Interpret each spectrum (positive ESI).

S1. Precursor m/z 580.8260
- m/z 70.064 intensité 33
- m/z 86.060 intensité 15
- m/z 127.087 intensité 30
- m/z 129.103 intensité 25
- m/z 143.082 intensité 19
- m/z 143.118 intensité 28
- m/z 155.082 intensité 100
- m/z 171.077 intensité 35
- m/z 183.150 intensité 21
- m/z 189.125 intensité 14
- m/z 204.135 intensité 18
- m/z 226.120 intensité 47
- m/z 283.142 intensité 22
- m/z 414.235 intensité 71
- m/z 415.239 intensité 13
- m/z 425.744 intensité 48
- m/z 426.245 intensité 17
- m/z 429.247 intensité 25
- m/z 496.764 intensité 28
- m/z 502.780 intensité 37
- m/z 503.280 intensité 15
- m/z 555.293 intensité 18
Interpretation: Mass differences fit C6H6 to 502.780. By mass alone: 86.060 C4H8NO+, 70.064 C4H8N+. It comes off at 169 s.

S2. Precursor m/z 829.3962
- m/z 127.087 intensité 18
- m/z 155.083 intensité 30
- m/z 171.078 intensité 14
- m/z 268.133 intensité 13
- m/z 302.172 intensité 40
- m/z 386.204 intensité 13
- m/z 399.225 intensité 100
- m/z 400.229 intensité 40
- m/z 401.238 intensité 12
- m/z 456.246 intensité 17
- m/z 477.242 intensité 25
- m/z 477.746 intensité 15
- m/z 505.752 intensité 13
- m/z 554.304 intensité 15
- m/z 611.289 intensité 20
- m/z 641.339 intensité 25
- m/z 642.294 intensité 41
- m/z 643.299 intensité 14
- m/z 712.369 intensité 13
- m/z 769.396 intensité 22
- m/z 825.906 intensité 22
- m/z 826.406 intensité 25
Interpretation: Unknown. It comes off at 169 s.

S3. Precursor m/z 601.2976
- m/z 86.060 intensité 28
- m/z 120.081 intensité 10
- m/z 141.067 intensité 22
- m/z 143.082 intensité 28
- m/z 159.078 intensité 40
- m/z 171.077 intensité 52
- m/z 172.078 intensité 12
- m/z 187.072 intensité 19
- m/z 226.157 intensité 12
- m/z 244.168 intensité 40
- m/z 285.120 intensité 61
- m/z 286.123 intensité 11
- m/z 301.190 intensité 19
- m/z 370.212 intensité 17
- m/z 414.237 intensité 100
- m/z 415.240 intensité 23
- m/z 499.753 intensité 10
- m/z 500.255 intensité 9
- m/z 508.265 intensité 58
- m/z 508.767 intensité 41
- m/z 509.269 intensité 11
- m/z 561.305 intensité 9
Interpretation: By mass alone: 86.060 C4H8NO+. It comes off at 170 s.

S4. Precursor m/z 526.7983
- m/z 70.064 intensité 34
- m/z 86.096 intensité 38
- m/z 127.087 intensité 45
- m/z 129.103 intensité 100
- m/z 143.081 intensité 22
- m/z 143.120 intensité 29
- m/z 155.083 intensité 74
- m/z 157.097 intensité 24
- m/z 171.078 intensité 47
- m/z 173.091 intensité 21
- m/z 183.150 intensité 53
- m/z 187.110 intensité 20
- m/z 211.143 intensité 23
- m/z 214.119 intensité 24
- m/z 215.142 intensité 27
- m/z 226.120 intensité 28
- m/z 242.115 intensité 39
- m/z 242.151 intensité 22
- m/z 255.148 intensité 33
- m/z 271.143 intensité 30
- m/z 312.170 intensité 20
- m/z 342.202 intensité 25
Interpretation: By mass alone: 86.096 C5H12N+, 70.064 C4H8N+. It comes off at 171 s.

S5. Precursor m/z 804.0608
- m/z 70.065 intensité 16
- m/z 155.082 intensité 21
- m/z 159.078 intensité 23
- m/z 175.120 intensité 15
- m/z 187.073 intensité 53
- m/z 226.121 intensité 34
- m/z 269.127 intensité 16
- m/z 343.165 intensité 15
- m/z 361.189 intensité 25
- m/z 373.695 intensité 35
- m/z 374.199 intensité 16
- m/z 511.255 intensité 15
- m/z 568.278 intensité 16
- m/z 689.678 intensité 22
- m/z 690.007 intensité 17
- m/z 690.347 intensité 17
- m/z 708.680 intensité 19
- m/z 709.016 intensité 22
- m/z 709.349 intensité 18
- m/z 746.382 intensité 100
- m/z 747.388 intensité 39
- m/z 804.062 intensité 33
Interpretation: By mass alone: 70.065 C4H8N+. It comes off at 172 s.

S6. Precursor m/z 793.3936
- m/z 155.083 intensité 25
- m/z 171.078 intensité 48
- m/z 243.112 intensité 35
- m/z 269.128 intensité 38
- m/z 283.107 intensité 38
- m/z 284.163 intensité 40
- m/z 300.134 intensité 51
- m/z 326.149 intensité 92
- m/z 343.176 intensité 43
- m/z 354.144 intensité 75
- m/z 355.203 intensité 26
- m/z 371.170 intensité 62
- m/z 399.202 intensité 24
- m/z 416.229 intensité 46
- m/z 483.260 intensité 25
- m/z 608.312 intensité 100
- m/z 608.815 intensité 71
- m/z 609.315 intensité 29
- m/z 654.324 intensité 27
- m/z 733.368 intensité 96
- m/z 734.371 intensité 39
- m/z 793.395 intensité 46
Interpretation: Mass differences fit C2H4O2 to 733.368. It comes off at 174 s.

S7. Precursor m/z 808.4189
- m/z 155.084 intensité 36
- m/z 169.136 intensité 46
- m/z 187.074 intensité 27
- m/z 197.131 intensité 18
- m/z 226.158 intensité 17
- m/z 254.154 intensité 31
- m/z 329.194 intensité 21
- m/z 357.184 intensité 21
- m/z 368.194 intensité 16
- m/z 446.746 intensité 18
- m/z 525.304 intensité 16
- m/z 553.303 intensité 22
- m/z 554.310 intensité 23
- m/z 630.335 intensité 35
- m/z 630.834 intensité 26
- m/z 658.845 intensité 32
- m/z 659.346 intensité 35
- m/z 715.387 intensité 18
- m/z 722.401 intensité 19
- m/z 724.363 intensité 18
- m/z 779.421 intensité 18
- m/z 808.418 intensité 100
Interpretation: No confident match or formula. It comes off at 176 s.

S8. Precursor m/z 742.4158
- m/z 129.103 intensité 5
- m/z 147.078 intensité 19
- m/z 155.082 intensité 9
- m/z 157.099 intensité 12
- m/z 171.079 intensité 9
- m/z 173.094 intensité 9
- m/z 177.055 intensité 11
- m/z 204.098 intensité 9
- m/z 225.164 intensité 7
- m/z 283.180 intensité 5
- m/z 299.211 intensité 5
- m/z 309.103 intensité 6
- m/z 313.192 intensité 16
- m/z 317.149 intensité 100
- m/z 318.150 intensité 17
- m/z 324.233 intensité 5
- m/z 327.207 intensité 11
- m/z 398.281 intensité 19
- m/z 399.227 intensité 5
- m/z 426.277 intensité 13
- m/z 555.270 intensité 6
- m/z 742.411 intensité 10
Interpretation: Ion formula probably C32H56N9O11+. This scan alone may not settle the call. (p = 0.57). It comes off at 176 s.
Peaks:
- 742.411 C32H56N9O11+ (precursor)
- 177.055 C10H9O3+
- 171.079 C12H11O+
- 157.099 C12H13+
- 155.082 C7H11N2O2+
- 147.078 C5H11N2O3+
- 129.103 C6H13N2O+

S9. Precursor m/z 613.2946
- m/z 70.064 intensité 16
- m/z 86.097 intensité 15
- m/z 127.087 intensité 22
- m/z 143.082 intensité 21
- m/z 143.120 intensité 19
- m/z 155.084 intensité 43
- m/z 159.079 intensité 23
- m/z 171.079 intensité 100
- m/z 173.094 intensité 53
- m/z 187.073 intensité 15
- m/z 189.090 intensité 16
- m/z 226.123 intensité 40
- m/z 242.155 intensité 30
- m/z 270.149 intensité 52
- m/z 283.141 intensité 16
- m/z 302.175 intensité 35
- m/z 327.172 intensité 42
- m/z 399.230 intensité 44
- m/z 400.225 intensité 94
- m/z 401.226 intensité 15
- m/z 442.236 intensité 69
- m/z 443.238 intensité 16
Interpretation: By mass alone: 86.097 C5H12N+, 70.064 C4H8N+. It comes off at 177 s.

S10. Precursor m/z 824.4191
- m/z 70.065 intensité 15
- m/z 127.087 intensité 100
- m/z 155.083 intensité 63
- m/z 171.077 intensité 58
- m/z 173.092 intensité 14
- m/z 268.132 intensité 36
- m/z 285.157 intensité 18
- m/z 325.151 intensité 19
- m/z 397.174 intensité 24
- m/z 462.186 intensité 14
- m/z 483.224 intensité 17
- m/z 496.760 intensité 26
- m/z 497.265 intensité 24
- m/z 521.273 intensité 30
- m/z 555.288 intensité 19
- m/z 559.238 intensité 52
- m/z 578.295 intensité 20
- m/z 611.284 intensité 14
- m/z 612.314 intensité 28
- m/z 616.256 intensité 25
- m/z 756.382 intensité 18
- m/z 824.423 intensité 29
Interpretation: By mass alone: 70.065 C4H8N+. It comes off at 181 s.

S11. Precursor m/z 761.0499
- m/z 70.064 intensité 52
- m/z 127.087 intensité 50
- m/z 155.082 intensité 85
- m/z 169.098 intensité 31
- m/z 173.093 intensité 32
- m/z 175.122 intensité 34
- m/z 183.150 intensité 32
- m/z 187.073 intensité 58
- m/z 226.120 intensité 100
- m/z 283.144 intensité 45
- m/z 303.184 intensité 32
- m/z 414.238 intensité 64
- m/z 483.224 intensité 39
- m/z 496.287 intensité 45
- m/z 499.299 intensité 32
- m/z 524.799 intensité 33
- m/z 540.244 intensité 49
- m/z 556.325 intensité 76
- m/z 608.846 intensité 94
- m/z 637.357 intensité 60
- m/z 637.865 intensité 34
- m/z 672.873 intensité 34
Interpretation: By mass alone: 70.064 C4H8N+. It comes off at 181 s.

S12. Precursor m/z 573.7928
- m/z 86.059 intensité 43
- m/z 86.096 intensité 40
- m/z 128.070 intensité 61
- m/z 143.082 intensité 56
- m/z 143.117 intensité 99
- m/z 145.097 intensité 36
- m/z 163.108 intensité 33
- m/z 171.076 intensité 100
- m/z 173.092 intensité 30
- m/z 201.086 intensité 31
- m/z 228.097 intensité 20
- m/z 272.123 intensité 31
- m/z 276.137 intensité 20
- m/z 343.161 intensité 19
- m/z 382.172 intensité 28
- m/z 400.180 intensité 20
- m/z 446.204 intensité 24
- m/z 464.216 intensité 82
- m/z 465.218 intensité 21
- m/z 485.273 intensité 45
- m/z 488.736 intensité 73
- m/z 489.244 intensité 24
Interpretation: By mass alone: 86.096 C5H12N+, 86.059 C4H8NO+. It comes off at 184 s.

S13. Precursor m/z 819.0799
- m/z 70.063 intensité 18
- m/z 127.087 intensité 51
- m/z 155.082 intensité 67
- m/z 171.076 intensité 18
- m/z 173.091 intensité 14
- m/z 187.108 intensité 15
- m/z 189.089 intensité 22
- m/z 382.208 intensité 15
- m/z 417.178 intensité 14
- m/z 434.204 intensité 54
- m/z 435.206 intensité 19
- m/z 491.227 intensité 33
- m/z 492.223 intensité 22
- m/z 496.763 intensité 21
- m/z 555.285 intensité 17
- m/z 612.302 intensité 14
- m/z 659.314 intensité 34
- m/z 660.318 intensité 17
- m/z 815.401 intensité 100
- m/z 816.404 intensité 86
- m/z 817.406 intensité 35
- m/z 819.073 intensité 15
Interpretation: By mass alone: 70.063 C4H8N+. It comes off at 184 s.

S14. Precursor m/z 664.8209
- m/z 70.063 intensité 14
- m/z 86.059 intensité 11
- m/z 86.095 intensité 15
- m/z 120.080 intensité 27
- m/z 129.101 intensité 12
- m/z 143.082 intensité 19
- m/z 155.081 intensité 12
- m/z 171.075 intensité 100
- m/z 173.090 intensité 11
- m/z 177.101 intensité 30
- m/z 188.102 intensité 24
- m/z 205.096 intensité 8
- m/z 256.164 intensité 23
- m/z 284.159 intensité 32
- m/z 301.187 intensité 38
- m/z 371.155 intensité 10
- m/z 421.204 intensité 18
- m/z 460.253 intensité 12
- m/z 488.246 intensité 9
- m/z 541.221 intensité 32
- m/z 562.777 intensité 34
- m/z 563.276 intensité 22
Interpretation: By mass alone: 86.095 C5H12N+, 86.059 C4H8NO+, 70.063 C4H8N+. It comes off at 185 s.

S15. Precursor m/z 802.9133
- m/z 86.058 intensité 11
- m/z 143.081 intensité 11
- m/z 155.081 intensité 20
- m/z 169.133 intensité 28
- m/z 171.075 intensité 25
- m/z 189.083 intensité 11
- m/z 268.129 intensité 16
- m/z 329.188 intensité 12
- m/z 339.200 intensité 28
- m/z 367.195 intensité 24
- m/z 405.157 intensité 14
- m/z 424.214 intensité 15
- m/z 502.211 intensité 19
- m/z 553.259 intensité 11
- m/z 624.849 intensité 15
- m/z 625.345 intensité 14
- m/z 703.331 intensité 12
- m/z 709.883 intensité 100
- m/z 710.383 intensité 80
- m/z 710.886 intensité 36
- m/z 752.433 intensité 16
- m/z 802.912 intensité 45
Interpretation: By mass alone: 86.058 C4H8NO+. It comes off at 187 s.

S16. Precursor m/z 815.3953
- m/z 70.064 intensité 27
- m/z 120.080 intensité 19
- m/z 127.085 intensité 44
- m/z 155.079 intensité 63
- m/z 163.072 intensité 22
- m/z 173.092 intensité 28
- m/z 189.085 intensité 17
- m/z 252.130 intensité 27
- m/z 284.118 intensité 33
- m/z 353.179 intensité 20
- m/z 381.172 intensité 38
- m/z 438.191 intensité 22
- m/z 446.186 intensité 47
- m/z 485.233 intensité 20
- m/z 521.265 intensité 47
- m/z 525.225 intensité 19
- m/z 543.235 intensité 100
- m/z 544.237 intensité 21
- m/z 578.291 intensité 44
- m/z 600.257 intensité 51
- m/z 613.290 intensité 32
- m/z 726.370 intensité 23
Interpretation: By mass alone: 70.064 C4H8N+. It comes off at 188 s.

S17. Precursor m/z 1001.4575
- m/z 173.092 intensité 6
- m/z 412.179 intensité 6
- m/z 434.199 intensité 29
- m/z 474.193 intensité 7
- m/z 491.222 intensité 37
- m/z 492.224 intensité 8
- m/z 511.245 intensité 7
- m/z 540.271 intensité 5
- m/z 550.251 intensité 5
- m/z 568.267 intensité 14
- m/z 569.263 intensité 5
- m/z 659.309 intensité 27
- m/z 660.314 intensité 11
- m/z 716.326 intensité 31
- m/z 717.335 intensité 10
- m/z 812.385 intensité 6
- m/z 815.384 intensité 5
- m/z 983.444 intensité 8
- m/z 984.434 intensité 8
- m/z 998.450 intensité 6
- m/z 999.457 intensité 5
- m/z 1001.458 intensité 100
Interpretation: Mass differences fit NH3 to 984.434, H2O to 983.444. It comes off at 189 s.

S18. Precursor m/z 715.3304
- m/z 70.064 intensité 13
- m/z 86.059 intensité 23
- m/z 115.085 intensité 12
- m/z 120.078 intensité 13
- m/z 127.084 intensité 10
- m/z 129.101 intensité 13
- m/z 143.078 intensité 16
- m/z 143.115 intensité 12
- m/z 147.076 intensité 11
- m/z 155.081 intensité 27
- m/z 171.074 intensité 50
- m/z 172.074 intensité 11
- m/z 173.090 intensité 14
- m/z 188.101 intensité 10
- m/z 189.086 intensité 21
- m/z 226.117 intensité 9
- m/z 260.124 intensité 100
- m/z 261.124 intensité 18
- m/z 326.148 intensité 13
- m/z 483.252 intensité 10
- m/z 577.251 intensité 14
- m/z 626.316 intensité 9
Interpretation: Tentative formulas, best first: C40H43N8O5+ (100% of fragment height); C41H43N6O6+ (100% of fragment height). By mass alone: 115.085 C5H11N2O+, 86.059 C4H8NO+, 70.064 C4H8N+. It comes off at 189 s.

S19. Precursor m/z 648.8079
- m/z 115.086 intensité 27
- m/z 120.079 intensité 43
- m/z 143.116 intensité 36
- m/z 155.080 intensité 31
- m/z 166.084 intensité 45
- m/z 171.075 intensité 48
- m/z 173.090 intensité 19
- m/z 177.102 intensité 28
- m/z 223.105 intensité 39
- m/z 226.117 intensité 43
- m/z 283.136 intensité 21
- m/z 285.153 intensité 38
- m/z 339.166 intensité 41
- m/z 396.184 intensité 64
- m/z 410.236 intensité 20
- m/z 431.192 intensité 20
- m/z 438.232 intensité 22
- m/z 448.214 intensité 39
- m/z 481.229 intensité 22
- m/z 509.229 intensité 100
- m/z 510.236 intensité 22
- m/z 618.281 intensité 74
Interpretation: By mass alone: 115.086 C5H11N2O+. It comes off at 192 s.

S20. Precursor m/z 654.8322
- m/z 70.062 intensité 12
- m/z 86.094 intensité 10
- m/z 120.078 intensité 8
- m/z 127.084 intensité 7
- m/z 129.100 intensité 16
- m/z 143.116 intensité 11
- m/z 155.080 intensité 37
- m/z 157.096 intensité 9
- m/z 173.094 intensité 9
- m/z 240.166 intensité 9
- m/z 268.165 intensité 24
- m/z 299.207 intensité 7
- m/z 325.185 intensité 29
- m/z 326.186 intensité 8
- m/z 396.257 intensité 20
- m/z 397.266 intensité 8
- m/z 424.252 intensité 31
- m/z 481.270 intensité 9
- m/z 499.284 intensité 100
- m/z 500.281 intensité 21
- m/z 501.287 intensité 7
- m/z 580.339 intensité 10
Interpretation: By mass alone: 86.094 C5H12N+. It comes off at 193 s.

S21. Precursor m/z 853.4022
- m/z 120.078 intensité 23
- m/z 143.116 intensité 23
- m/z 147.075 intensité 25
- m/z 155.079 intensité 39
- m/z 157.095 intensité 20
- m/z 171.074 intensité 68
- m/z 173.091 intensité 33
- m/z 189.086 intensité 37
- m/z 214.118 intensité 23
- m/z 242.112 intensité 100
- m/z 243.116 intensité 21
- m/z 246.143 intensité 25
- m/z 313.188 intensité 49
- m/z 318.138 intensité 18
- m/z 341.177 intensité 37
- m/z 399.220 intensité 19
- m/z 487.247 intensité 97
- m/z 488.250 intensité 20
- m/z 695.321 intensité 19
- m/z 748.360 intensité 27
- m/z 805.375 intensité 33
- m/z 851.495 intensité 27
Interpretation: No confident match or formula. It comes off at 194 s.

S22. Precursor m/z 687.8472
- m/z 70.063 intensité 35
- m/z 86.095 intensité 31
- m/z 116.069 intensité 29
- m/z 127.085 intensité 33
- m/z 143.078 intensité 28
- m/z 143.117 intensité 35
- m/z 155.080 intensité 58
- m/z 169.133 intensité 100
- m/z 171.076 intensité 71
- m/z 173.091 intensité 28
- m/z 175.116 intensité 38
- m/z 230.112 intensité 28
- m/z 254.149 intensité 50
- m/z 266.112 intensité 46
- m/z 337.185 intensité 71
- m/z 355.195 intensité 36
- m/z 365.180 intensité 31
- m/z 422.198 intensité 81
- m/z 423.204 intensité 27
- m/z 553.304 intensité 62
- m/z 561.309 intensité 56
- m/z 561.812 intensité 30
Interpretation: By mass alone: 116.069 C5H10NO2+, 86.095 C5H12N+, 70.063 C4H8N+. It comes off at 197 s.

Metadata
Organism: Acinonyx jubatus
Acquired on: maXis
Dataset: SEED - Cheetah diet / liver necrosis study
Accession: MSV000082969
